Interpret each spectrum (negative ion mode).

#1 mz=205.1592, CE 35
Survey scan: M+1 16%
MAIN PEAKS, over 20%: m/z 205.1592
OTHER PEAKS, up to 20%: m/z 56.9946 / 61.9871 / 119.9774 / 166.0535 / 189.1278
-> Best ion formula, uncertain: C14H21O-. Retention 0.0 min.

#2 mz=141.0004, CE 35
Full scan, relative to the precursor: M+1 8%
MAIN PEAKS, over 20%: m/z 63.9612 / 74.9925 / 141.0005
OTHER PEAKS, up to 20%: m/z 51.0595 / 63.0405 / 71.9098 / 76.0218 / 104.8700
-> Likely inorganic or metal-containing ion. This scan alone may not settle the call. Confidence 0.78. Retention 0.1 min.

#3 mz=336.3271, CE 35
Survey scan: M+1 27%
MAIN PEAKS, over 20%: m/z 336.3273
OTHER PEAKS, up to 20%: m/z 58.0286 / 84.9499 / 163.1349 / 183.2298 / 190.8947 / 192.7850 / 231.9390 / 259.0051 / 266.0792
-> Best ion formula, uncertain: C22H42NO-. This scan alone may not settle the call. Retention 0.2 min.

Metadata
Instrument: Q Exactive
Preparation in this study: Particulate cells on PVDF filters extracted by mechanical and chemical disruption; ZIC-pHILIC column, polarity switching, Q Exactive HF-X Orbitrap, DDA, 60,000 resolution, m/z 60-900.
This injection: method: HILIC negative mode DDA; run type: pooled QC; material: Marine particulate matter; chromatography: HILIC; SeQuant ZIC- pHILIC (150 x 2.1mm,5um)
Title: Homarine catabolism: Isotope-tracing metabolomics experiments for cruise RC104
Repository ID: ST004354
